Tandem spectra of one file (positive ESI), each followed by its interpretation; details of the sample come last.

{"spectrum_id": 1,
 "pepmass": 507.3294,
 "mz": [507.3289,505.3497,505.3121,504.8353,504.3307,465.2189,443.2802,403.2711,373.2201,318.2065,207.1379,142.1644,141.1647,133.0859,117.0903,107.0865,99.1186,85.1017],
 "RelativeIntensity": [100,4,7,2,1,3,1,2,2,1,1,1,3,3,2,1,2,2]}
The ion is C27H48NaO7+. Another ion of the same compound would help confirm this. Eluted at 376 s.

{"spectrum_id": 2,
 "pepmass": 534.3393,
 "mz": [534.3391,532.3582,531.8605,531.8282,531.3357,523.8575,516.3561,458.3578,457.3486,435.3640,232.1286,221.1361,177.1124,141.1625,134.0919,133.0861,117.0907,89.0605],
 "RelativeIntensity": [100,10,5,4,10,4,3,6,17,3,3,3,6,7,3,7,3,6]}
By mass alone: 133.0861 C6H13O3+, 117.0907 C6H13O2+. Commonly read as 133.0861 (polyethylene glycol unit), though other structures fit. Formula: undetermined. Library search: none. Eluted at 375 s.

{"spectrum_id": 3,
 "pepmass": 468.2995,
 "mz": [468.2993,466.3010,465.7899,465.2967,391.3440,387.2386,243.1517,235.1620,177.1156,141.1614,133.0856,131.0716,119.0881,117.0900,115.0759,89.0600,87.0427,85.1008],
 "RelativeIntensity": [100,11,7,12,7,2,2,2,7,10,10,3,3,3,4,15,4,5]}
By mass alone: 133.0856 C6H13O3+, 115.0759 C6H11O2+, 89.0600 C4H9O2+, 85.1008 C6H13+. Commonly read as 133.0856 (polyethylene glycol unit), 89.0600 (polyethylene glycol unit), though other structures fit. Formula: undetermined. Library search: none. Eluted at 376 s.

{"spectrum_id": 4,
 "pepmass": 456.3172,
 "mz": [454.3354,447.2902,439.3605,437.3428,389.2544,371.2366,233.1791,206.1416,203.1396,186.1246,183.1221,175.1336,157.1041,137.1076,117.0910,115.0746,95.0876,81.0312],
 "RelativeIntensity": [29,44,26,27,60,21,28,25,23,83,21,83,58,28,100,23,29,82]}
Ion formula probably C21H46NO9+. This scan alone may not settle the call. Some main peaks are unassigned, so the spectrum may be mixed. Eluted at 371 s.

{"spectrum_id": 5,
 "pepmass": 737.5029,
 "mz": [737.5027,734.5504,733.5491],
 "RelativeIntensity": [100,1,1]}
Ion formula probably C36H74NaO13+. This scan alone may not settle the call. Eluted at 381 s.

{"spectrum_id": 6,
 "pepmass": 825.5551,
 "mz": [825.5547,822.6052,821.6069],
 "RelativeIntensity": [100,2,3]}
Ion formula probably C40H82NaO15+. Another ion of the same compound would help confirm this. Eluted at 380 s.

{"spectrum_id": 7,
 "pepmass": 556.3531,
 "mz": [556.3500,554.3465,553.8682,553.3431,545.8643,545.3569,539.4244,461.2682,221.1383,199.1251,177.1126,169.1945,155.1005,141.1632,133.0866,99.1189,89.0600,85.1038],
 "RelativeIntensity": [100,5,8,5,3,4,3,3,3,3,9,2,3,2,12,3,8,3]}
By mass alone: 89.0600 C4H9O2+. Commonly read as 89.0600 (polyethylene glycol unit), though other structures fit. Formula: undetermined. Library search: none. Eluted at 376 s.

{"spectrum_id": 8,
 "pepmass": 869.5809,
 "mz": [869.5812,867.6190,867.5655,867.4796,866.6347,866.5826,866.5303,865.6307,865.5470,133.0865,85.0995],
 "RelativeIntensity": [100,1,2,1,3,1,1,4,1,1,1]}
Ion formula probably C42H86NaO16+. Another ion of the same compound would help confirm this. Eluted at 376 s.

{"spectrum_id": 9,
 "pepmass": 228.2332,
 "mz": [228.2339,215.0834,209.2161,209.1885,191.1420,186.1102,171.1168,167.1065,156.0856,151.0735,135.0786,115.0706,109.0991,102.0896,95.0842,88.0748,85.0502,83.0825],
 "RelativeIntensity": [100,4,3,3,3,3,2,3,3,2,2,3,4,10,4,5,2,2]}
Formula: undetermined. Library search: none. Eluted at 372 s.

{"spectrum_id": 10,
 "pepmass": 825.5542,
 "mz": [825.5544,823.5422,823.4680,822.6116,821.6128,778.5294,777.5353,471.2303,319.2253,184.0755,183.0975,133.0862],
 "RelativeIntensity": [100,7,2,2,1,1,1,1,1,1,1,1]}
Ion formula probably C40H82NaO15+. Another ion of the same compound would help confirm this. Eluted at 376 s.

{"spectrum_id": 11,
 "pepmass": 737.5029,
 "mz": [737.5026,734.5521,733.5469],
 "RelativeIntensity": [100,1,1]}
Ion formula probably C36H74NaO13+. This scan alone may not settle the call. Eluted at 381 s.

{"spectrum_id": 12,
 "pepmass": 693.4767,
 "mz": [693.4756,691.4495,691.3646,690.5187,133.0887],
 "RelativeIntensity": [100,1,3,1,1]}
Ion formula probably C34H70NaO12+. Another ion of the same compound would help confirm this. Eluted at 378 s.

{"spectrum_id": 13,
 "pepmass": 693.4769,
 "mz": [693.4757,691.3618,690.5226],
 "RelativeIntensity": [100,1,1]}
Ion formula probably C34H70NaO12+. Another ion of the same compound would help confirm this. Eluted at 380 s.

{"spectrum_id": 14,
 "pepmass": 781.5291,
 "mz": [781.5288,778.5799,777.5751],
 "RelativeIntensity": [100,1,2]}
Ion formula probably C38H78NaO14+. Another ion of the same compound would help confirm this. Eluted at 380 s.

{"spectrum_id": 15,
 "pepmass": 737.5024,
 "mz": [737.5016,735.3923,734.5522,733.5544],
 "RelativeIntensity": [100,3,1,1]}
The ion is C36H74NaO13+. Another ion of the same compound would help confirm this. Eluted at 378 s.

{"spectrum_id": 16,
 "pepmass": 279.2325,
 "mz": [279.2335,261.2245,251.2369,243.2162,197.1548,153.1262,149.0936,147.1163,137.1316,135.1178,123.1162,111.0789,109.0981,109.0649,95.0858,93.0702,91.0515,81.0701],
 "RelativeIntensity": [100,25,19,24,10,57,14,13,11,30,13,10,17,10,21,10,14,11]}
Losses from the precursor: CO to 251.2369. By mass alone: 147.1163 C11H15+, 109.0649 C7H9O+, 95.0858 C7H11+, 93.0702 C7H9+, 81.0701 C6H9+. Formula: undetermined. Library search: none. Eluted at 373 s.

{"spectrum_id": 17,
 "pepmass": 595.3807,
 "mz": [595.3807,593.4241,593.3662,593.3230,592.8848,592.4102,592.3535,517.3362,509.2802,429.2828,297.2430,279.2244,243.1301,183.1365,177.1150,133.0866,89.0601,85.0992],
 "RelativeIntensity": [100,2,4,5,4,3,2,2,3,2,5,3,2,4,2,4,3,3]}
Ion formula probably C31H56NaO9+. Another ion of the same compound would help confirm this. Eluted at 373 s.

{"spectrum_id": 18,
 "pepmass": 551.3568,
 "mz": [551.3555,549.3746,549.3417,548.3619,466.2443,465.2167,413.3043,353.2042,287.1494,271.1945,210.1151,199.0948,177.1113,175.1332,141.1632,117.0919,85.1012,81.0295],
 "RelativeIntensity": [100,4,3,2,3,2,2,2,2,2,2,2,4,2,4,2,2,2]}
Ion formula probably C29H52NaO8+. Another ion of the same compound would help confirm this. Eluted at 374 s.

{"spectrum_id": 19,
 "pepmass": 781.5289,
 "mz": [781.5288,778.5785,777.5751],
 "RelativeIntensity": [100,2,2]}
Ion formula probably C38H78NaO14+. Another ion of the same compound would help confirm this. Eluted at 381 s.

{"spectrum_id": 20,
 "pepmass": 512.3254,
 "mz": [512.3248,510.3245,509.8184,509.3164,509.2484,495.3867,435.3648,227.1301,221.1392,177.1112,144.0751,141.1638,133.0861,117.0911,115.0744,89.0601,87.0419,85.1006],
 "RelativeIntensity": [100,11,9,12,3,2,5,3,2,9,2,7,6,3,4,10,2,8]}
By mass alone: 141.1638 C10H21+, 133.0861 C6H13O3+, 117.0911 C6H13O2+, 89.0601 C4H9O2+, 85.1006 C6H13+. Commonly read as 133.0861 (polyethylene glycol unit), 89.0601 (polyethylene glycol unit), though other structures fit. Formula: undetermined. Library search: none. Eluted at 374 s.

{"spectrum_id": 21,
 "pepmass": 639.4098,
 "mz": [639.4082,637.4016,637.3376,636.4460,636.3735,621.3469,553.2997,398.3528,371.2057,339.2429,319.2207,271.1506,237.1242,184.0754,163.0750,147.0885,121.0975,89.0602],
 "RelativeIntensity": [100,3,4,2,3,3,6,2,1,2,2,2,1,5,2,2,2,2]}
By mass alone: 121.0975 C4H13N2O2+, 89.0602 C4H9O2+. Commonly read as 89.0602 (polyethylene glycol unit), though other structures fit. Formula: undetermined. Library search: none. Eluted at 373 s.

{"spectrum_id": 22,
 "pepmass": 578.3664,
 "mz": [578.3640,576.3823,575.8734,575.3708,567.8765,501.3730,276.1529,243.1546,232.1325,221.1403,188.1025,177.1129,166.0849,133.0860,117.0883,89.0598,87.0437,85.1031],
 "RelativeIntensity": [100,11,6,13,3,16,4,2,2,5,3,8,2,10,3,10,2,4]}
By mass alone: 133.0860 C6H13O3+, 89.0598 C4H9O2+, 87.0437 C4H7O2+. Commonly read as 133.0860 (polyethylene glycol unit), 89.0598 (polyethylene glycol unit), though other structures fit. Formula: undetermined. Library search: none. Eluted at 376 s.

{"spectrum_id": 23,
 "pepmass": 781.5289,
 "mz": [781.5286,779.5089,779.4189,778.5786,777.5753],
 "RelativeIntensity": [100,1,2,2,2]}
Ion formula probably C38H78NaO14+. Another ion of the same compound would help confirm this. Eluted at 378 s.

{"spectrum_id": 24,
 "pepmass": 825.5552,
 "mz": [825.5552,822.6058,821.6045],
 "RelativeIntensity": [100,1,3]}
Ion formula probably C40H82NaO15+. Another ion of the same compound would help confirm this. Eluted at 381 s.

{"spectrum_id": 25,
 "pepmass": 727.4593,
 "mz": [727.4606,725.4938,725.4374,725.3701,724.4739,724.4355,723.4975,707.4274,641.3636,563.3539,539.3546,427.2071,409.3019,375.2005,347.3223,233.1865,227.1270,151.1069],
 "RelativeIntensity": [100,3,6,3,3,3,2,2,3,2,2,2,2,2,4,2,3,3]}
Ion formula probably C37H68NaO12+. Another ion of the same compound would help confirm this. Eluted at 372 s.
